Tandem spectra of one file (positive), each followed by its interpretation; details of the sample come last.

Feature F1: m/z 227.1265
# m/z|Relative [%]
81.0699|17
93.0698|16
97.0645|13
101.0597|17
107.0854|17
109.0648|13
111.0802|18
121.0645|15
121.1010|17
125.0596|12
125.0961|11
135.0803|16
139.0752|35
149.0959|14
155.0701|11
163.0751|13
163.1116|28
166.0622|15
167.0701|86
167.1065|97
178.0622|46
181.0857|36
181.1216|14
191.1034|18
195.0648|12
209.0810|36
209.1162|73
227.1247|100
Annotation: Mass differences fit H2O to 209.1162, C2H6O to 181.0857, C2H4O2 to 167.1065, CH2O2 + H2O to 163.1116. Low-mass fragments fit 163.1116 C11H15O+, 121.1010 C9H13+, 111.0802 C7H11O+, 107.0854 C8H11+, 81.0699 C6H9+. RT 2.1 min.

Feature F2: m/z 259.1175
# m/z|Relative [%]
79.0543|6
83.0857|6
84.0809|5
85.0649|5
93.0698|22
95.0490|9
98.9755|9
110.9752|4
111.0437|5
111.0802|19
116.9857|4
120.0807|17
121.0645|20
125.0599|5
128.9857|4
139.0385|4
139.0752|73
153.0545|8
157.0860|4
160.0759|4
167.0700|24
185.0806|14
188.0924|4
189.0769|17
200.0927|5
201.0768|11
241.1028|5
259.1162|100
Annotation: Low-mass fragments fit 121.0645 C8H9O+, 120.0807 C8H10N+, 111.0802 C7H11O+, 95.0490 C6H7O+, 93.0698 C7H9+. Commonly read as 120.0807 (phenylalanine immonium), though other structures fit. Tentative formulas, best first: C12H19O6+ 0.40. RT 2.1 min.

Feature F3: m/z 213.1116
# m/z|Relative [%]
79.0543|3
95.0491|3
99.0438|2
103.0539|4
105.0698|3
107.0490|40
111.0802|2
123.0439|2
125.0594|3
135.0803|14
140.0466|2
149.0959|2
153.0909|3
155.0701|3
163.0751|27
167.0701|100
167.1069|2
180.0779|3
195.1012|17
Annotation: Mass differences fit H2O to 195.1012, C2H6O to 167.0701. Tentatively 4-(3-hydroxypropyl)-2,6-dimethoxyphenol, COc1cc(CCCO)cc(OC)c1O (C11H16O4, [M+H]+). RT 2.1 min.
Chance of each structure for C11H16O4 [M+H]+: 66% 4-(3-hydroxypropyl)-2,6-dimethoxyphenol, COc1cc(CCCO)cc(OC)c1O | 34% none of these

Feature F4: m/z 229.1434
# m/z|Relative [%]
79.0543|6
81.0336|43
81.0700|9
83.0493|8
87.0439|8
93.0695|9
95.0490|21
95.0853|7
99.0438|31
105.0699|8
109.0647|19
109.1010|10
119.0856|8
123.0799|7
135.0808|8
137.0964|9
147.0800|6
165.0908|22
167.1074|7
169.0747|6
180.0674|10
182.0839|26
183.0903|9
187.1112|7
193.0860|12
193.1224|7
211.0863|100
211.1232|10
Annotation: Low-mass fragments fit 109.1010 C8H13+, 109.0647 C7H9O+, 99.0438 C5H7O2+, 95.0490 C6H7O+, 81.0336 C5H5O+. RT 2.2 min.

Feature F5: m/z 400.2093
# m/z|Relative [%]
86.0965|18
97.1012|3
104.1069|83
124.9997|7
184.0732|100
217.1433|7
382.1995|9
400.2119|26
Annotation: Tentatively the lipid LPC 8:0;O (C16H34NO8P, [M+H]+). RT 2.2 min.

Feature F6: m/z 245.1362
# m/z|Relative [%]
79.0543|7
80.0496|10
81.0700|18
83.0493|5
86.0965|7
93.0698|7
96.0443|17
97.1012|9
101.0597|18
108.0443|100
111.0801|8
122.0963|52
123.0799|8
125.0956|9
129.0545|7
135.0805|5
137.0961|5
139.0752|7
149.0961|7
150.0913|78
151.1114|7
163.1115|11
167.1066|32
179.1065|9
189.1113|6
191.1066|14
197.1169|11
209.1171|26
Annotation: Low-mass fragments fit 150.0913 C9H12NO+, 122.0963 C8H12N+, 108.0443 C6H6NO+, 96.0443 C5H6NO+, 81.0700 C6H9+. RT 2.2 min.

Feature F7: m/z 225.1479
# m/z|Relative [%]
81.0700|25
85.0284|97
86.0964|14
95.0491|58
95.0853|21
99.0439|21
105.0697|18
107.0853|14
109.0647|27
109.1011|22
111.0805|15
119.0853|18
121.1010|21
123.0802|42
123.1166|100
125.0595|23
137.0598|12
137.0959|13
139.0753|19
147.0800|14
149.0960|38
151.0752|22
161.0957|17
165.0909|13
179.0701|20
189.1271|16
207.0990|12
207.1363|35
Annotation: Mass differences fit H2O to 207.1363, 2 H2O to 189.1271. Low-mass fragments fit 149.0960 C10H13O+, 123.1166 C9H15+, 123.0802 C8H11O+, 95.0491 C6H7O+, 85.0284 C4H5O2+. RT 2.2 min.

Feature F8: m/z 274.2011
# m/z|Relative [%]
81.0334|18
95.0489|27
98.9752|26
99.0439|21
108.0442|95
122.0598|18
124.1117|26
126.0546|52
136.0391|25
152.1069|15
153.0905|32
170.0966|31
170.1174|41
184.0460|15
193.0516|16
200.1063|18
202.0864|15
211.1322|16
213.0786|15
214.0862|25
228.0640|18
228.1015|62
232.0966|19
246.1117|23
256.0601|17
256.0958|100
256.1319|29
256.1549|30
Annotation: Main product ions: 170.1174 C9H16NO2+, 126.0546 C6H8NO2+, 124.1117 C8H14N+, 108.0442 C6H6NO+, 99.0439 C5H7O2+, 95.0489 C6H7O+. Best ion formula, uncertain: C14H28NO4+. RT 2.2 min.

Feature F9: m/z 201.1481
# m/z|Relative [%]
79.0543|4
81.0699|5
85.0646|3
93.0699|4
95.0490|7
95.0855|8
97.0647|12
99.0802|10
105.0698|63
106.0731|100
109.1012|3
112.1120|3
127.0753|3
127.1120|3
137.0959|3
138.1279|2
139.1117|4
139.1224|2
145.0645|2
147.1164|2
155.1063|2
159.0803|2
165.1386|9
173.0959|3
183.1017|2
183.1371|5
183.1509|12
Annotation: Ion C11H21O3+, likely [M+H]+ of C11H20O3; structure open. RT 2.3 min.

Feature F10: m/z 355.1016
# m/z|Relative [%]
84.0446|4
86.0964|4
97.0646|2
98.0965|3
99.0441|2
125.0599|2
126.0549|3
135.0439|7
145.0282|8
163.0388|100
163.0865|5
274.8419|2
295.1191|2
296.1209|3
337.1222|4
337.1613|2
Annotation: Likely Chlorogenic Acid, O=C(C=Cc1ccc(O)c(O)c1)OC1CC(O)(C(=O)O)CC(O)C1O (C16H18O9, [M+H]+). RT 2.3 min.
Chance of each structure for C16H18O9 [M+H]+: 83% Chlorogenic Acid, O=C(C=Cc1ccc(O)c(O)c1)OC1CC(O)(C(=O)O)CC(O)C1O | 4% Cryptochlorogenic acid, O=C(C=Cc1ccc(O)c(O)c1)OC1C(O)CC(O)(C(=O)O)CC1O | 13% none of these

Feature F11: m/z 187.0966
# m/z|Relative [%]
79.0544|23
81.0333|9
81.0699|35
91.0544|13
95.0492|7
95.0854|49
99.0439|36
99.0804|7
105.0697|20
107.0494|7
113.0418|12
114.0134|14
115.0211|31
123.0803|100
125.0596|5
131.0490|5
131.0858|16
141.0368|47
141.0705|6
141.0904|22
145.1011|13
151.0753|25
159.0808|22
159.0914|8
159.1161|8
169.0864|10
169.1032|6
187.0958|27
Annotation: Mass differences fit H2O to 169.0864, 2 H2O to 151.0753, CH2O2 to 141.0904, CH2O2 + H2O to 123.0803. Fragments: 123.0803 C8H11O+, 95.0854 C7H11+. Ion C9H15O4+, likely [M+H]+ of C9H14O4; structure open. RT 2.3 min.

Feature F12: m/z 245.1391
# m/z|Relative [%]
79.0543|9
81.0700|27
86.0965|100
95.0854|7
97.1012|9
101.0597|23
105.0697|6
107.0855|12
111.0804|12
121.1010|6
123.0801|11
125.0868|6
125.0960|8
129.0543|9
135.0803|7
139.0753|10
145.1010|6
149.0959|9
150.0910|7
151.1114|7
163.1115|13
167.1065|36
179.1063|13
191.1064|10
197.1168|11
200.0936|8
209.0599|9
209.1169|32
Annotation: Mass differences fit 2 H2O to 209.1169. Low-mass fragments fit 111.0804 C7H11O+, 107.0855 C8H11+, 101.0597 C5H9O2+, 86.0965 C5H12N+, 81.0700 C6H9+. Commonly read as 86.0965 (leucine or isoleucine immonium), though other structures fit. RT 2.3 min.

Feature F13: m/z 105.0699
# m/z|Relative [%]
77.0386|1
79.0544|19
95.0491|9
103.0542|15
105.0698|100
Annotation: Peaks explained: 79.0544 C6H7+, 77.0386 C6H5+. The ion is C8H9+. RT 2.3 min.

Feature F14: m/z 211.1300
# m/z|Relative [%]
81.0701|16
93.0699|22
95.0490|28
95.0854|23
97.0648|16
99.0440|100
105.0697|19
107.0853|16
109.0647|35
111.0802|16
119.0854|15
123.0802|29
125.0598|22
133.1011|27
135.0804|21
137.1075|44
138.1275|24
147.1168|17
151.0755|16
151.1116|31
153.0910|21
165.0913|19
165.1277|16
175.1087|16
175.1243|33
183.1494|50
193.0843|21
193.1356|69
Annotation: Mass differences fit 2 H2O to 175.1087. Low-mass fragments fit 165.0913 C10H13O2+, 151.0755 C9H11O2+, 138.1275 C9H16N+, 137.1075 C8H13N2+. RT 2.4 min.

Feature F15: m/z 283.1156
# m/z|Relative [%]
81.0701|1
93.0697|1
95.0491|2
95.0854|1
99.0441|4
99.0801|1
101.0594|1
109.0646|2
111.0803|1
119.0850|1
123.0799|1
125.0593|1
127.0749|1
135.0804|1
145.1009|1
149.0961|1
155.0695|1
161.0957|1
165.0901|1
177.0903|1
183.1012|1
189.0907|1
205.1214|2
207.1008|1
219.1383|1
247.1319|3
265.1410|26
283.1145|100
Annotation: The ion is C12H20NaO6+. This scan alone may not settle the call. RT 2.4 min.

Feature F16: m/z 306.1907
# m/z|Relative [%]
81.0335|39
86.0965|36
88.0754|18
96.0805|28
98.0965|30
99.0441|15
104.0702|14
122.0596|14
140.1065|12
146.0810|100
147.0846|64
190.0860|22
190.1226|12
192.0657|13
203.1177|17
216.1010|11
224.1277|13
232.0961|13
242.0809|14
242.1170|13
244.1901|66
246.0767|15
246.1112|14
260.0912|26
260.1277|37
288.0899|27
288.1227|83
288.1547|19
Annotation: Tentatively amiprilose, CN(C)CCCOC1C(C(O)CO)OC2OC(C)(C)OC21 or a related isomer (C14H27NO6, [M+H]+). RT 2.4 min.
Chance of each structure for C14H27NO6 [M+H]+: 58% amiprilose, CN(C)CCCOC1C(C(O)CO)OC2OC(C)(C)OC21 | 42% none of these

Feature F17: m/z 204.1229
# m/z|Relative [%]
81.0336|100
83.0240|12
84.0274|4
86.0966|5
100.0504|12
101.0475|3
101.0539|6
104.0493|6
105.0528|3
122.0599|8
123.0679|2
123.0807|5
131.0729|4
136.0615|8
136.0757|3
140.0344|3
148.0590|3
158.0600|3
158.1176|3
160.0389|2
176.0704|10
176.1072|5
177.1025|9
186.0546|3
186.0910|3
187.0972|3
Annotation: Ion C9H18NO4+, likely [M+NH4]+ of C9H14O4; structure open. This scan alone may not settle the call. RT 2.4 min.

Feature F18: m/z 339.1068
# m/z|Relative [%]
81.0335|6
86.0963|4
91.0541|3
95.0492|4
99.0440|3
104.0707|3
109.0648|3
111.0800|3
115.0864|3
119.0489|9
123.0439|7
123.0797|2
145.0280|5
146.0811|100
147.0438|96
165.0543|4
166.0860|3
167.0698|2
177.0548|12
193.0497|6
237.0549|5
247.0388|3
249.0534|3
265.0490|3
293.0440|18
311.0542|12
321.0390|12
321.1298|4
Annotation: Mass differences fit C6H10O5 to 177.0548. Ion C16H19O8+, likely [M+H]+ of C16H18O8; structure open. RT 2.4 min.

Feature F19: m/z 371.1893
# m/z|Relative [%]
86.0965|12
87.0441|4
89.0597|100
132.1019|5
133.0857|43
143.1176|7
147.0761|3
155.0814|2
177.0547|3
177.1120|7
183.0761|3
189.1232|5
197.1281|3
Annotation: Low-mass fragments fit 143.1176 C7H15N2O+, 133.0857 C6H13O3+, 132.1019 C6H14NO2+, 89.0597 C4H9O2+, 86.0965 C5H12N+. Commonly read as 133.0857 (polyethylene glycol unit), 89.0597 (polyethylene glycol unit), though other structures fit. RT 2.4 min.

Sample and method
Source given for the study: Homo sapiens
MS platform: Q Exactive
Preparation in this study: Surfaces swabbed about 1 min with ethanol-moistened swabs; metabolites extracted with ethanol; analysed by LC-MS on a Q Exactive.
Setting: house
Extract: ethanol
Material: surface swab
Dataset: Homechem LCMS data
Accession: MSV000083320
